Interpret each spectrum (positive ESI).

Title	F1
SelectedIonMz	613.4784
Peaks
317.207,3
319.223,11
321.239,3
329.210,5
331.222,100 [C19H32NaO3+]
332.228,20
333.236,27 [C19H34NaO3+]
334.238,3
355.222,2
611.461,9
613.478,60 [C37H66NaO5+ (precursor)]
Ion formula probably C37H66NaO5+. A better scan would help confirm this. tR 578 s.

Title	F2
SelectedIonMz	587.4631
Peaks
209.119,3
290.198,2
304.212,2
313.271,2
322.234,39
323.207,2
323.243,10
331.223,100 [C19H32NaO3+]
332.225,21
333.241,12
511.380,3
529.375,3
585.449,31
587.461,88 [C35H64NaO5+ (precursor)]
Likely formula C35H64O5 ([M+Na]+, ion C35H64NaO5+). tR 578 s.

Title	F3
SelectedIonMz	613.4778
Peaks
209.116,2
319.224,4
321.235,2
329.207,4
331.222,100 [C19H32NaO3+]
332.227,24
333.233,13
334.241,2
611.456,4
613.477,83 [C37H66NaO5+ (precursor)]
Ion formula probably C37H66NaO5+. A better scan would help confirm this. tR 579 s.

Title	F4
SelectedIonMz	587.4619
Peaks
209.115,3
322.234,4
331.221,100 [C19H32NaO3+]
332.225,19
333.231,4
585.440,5
587.461,87 [C35H64NaO5+ (precursor)]
Likely formula C35H64O5 ([M+Na]+, ion C35H64NaO5+). tR 581 s.

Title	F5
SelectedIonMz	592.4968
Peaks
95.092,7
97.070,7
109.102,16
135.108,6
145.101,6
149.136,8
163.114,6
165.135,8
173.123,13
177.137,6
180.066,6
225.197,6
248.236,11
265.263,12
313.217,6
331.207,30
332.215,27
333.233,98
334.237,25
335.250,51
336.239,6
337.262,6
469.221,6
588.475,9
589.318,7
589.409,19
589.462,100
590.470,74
By mass alone: 145.101 C11H13+, 109.102 C8H13+. tR 582 s.

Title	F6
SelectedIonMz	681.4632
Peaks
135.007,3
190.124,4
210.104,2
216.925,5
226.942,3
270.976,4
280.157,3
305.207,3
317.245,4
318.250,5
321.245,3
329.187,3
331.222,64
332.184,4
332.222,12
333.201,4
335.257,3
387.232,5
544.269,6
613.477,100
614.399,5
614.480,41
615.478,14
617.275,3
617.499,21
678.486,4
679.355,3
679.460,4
Ion formula probably C42H66O5P+. Another ion of the same compound would help confirm this. Much of the strong signal is not assigned to this ion. tR 583 s.

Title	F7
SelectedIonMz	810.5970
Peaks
146.945,9
146.984,100 [C4H4O4P+]
147.991,6
184.078,11
216.927,12
270.984,5
323.197,6
327.213,7
328.223,5
331.228,12 [C21H31O3+]
336.931,6
347.220,5 [C21H31O4+]
465.217,6
469.218,8
605.553,17 [C39H73O4+]
613.470,18
614.457,7
614.495,9
617.521,6
627.464,8
627.536,37 [C41H71O4+]
628.487,6
628.548,6
751.525,19 [C43H76O8P+ loss of C3H9N]
752.484,6
752.532,8
808.636,5
810.589,17
Ion formula probably C46H85NO8P+. Class: Glycerophospholipids. tR 583 s.

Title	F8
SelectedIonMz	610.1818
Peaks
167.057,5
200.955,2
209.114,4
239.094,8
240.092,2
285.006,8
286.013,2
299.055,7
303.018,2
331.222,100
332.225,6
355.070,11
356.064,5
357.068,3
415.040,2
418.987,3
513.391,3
Likely siloxane background ion. A better scan would help confirm this. tR 588 s.

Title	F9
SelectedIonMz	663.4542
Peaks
135.003,5
226.954,4
303.222,8
307.098,4
311.298,6
315.229,40
316.233,7
325.208,12
383.127,6
384.139,3
439.123,3
439.207,29
440.207,9
495.262,100 [C30H40O4P+]
496.266,18
551.224,4
551.280,12
551.329,45 [C34H48O4P+]
552.333,23
553.319,7
607.302,4
607.348,5
607.390,13 [C38H56O4P+ loss of C4H8]
608.341,4
608.384,10
661.454,3
661.531,4
663.458,10
Likely formula C42H63O4P ([M+H]+, ion C42H64O4P+). Class: Organic phosphoric acids and derivatives. tR 593 s.
Structure candidates for C42H63O4P [M+H]+, most likely first: Tris(2,4-di-tert-butylphenyl)phosphate, CC(C)(C)c1ccc(OP(=O)(Oc2ccc(C(C)(C)C)cc2C(C)(C)C)Oc2ccc(C(C)(C)C)cc2C(C)(C)C)c(C(C)(C)C)c1, p=45% | tris(2,6-ditert-butylphenyl) phosphate, CC(C)(C)c1cccc(C(C)(C)C)c1OP(=O)(Oc1c(C(C)(C)C)cccc1C(C)(C)C)Oc1c(C(C)(C)C)cccc1C(C)(C)C, p=5% | tris(2,3-ditert-butylphenyl) phosphate, CC(C)(C)c1cccc(OP(=O)(Oc2cccc(C(C)(C)C)c2C(C)(C)C)Oc2cccc(C(C)(C)C)c2C(C)(C)C)c1C(C)(C)C, p=4% | tris(2,5-ditert-butylphenyl) phosphate, CC(C)(C)c1ccc(C(C)(C)C)c(OP(=O)(Oc2cc(C(C)(C)C)ccc2C(C)(C)C)Oc2cc(C(C)(C)C)ccc2C(C)(C)C)c1, p=4% | other, p=42%

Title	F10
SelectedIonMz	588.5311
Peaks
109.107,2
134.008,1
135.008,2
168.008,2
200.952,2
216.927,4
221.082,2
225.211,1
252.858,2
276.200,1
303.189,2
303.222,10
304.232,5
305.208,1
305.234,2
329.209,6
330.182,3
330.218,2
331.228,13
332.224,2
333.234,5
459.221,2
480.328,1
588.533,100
Ion formula probably C38H70NO3+. A better scan would help confirm this. tR 596 s.

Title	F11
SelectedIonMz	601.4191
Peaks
105.071,5 [C8H9+]
111.117,5 [C8H15+]
121.101,3
135.116,5 [C10H15+]
148.128,3
156.982,2
158.964,5
161.134,5
179.175,3
200.952,4
201.156,3
219.212,4
226.948,7
233.075,100 [C8H13N2O6+]
233.227,3
234.077,8
235.087,5 [C15H11N2O+]
243.207,4 [C13H27N2O2+]
270.982,4
273.251,3
321.236,3
331.225,3
333.244,2
345.226,3
369.301,3
369.344,6 [C22H45N2O2+]
599.502,3
601.413,18 [C35H57N2O6+ (precursor)]
[M+NH4]+ of C35H53NO6; best candidate, uncertain: CC(C)CCCC(C)C1CCC2C3CC=C4CC(OC(=O)CCC(=O)ON5C(=O)CCC5=O)CCC4(C)C3CCC12C. tR 601 s.
Structure candidates for C35H53NO6 [M+NH4]+, most likely first: CC(C)CCCC(C)C1CCC2C3CC=C4CC(OC(=O)CCC(=O)ON5C(=O)CCC5=O)CCC4(C)C3CCC12C, p=68% | other, p=32%

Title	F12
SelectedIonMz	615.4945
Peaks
107.974,8
161.133,5 [C12H17+]
204.984,5
209.104,11
216.901,7
216.923,7
237.147,7
246.052,5
278.223,4
331.222,100 [C19H32NaO3+]
332.229,19
333.195,5
333.235,21
347.246,5
359.272,8
545.275,10
613.411,5
613.479,34
Ion formula probably C37H68NaO5+. tR 604 s.

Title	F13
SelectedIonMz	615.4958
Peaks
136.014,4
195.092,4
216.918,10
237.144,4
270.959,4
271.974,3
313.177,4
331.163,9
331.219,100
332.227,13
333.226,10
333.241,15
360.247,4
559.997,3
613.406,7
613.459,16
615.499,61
Ion formula probably C37H68NaO5+. A better scan would help confirm this. Much of the strong signal is not assigned to this ion. tR 606 s.

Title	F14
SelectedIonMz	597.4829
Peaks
132.974,3
135.002,3
149.137,3
158.967,8
159.127,4
200.955,9
225.112,5 [C12H17O4+]
226.946,3
233.082,3
248.066,4
254.979,3
270.981,3
282.297,3
293.246,3
303.188,4
303.229,28
304.235,4
305.241,6
312.318,5
315.228,96
316.236,24
317.148,5
317.246,100
318.248,22
319.250,3
327.214,3
393.864,3
597.492,11
Likely formula C37H66O4 ([M+Na]+, ion C37H66NaO4+). tR 610 s.
Structure candidates for C37H66O4 [M+Na]+, most likely first: 8-[(Z)-octadec-9-enoyl]oxynonadeca-9,12-dienoic acid, CCCCCCC=CCC=CC(CCCCCCC(=O)O)OC(=O)CCCCCCCC=CCCCCCCCC, p=23% | 8-[(9Z,12Z)-nonadeca-9,12-dienoyl]oxyoctadec-9-enoic acid, CCCCCCC=CCC=CCCCCCCCC(=O)OC(C=CCCCCCCCC)CCCCCCC(=O)O, p=3% | other, p=74%

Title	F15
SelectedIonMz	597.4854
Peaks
109.105,3
135.010,3
135.123,3
158.968,9
200.955,5
226.954,5
233.074,4
270.963,3
274.089,2
293.236,2
303.228,25 [C18H32NaO2+]
304.230,5
305.247,7
315.227,100 [C19H32NaO2+]
316.231,25
317.243,76 [C19H34NaO2+]
318.246,20
597.481,8 [C37H66NaO4+ (precursor)]
Likely formula C37H66O4 ([M+Na]+, ion C37H66NaO4+). tR 611 s.
Structure candidates for C37H66O4 [M+Na]+, most likely first: 8-[(Z)-octadec-9-enoyl]oxynonadeca-9,12-dienoic acid, CCCCCCC=CCC=CC(CCCCCCC(=O)O)OC(=O)CCCCCCCC=CCCCCCCCC, p=23% | 8-[(9Z,12Z)-nonadeca-9,12-dienoyl]oxyoctadec-9-enoic acid, CCCCCCC=CCC=CCCCCCCCC(=O)OC(C=CCCCCCCCC)CCCCCCC(=O)O, p=3% | other, p=74%

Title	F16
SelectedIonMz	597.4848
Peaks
109.105,2
293.251,2
303.228,9
304.221,2
305.247,7
315.228,100 [C19H32NaO2+]
316.232,17
317.243,41 [C19H34NaO2+]
318.251,12
597.484,6 [C37H66NaO4+ (precursor)]
Likely formula C37H66O4 ([M+Na]+, ion C37H66NaO4+). tR 612 s.
Structure candidates for C37H66O4 [M+Na]+, most likely first: 8-[(Z)-octadec-9-enoyl]oxynonadeca-9,12-dienoic acid, CCCCCCC=CCC=CC(CCCCCCC(=O)O)OC(=O)CCCCCCCC=CCCCCCCCC, p=23% | 8-[(9Z,12Z)-nonadeca-9,12-dienoyl]oxyoctadec-9-enoic acid, CCCCCCC=CCC=CCCCCCCCC(=O)OC(C=CCCCCCCCC)CCCCCCC(=O)O, p=3% | other, p=74%

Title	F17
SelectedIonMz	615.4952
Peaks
127.024,4
133.107,6
135.007,6
195.133,4
209.114,11 [C10H18NaO3+]
216.917,6
218.936,4
226.961,5
245.062,4
300.034,4
331.134,5
331.223,100
332.191,6
332.232,33
333.185,4
333.241,29
334.247,6
335.246,4
483.227,3
544.258,4
546.257,5
613.483,15
615.493,86 [C37H68NaO5+ (precursor)]
Ion formula probably C37H68NaO5+. tR 612 s.

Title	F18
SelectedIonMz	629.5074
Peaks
135.010,11
261.102,5
263.125,5
293.244,7 [C17H34NaO2+]
316.237,5
343.205,7
347.256,96
348.260,28
495.266,5
497.264,4
597.483,4 [C37H66NaO4+ loss of CH4O]
627.542,8
629.514,100 [C38H70NaO5+ (precursor)]
Ion formula probably C38H70NaO5+. A better scan would help confirm this. tR 616 s.

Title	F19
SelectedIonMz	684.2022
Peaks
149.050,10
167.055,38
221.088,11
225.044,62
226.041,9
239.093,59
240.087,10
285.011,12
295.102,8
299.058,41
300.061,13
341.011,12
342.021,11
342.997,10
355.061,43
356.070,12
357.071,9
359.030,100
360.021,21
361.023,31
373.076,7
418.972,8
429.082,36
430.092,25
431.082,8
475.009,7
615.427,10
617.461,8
Likely siloxane background ion. tR 619 s.

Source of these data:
Source given for the study: animalia
Acquired on: maXis
Preparation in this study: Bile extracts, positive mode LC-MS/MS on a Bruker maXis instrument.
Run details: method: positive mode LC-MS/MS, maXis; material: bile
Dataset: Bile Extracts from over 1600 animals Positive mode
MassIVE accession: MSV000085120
